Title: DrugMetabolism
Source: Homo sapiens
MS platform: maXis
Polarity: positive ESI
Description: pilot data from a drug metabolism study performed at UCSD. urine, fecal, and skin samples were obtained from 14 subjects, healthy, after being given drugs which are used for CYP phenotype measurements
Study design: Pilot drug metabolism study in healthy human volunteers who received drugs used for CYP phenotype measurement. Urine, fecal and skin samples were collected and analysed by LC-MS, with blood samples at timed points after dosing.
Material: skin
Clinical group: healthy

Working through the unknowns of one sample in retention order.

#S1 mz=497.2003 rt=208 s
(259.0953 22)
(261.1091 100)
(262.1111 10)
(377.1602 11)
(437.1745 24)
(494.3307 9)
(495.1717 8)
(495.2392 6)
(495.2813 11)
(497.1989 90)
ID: Tentative composition C22H34NaO11+. This scan alone may not settle the call.
Annotated peaks: m/z 497.1989 C22H34NaO11+ precursor; m/z 437.1745 C20H30NaO9+ loss of C2H4O2; m/z 377.1602 C20H25O7+

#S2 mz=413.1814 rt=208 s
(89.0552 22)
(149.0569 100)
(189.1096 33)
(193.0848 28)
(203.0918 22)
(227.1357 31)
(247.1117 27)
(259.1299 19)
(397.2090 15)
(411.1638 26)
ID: Tentative composition C20H29O9+. This scan alone may not settle the call. Some main peaks are unassigned, so the spectrum may be mixed.

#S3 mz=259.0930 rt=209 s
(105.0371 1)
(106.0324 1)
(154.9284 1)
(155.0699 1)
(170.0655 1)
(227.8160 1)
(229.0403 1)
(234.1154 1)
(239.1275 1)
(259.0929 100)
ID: Tentative composition C13H16NaO4+. This scan alone may not settle the call.

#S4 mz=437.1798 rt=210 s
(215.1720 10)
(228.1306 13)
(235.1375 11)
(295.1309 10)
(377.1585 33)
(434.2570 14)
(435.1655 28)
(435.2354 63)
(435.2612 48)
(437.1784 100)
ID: Tentative composition C20H30NaO9+. This scan alone may not settle the call.

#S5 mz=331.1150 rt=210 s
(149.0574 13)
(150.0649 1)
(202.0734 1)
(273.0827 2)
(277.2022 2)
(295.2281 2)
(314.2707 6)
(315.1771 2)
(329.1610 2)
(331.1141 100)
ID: The ion is C18H19O6+. This scan alone may not settle the call.

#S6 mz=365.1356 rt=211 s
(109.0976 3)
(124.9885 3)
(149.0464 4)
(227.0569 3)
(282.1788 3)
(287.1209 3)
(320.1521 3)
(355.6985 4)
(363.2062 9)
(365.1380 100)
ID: The ion is C20H22NaO5+. This ion alone may not settle the call.

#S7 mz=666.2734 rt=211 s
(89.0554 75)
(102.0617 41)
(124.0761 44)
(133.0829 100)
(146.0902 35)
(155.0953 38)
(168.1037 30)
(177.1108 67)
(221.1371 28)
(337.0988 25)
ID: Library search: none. No confident formula. By mass alone: 146.0902 C5H12N3O2+.

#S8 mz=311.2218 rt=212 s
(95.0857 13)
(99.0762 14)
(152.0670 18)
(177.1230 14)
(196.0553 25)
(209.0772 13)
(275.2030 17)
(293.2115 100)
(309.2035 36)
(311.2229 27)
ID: C18H31O4+; most likely C18H30O4 as [M+H]+. No structure assigned.
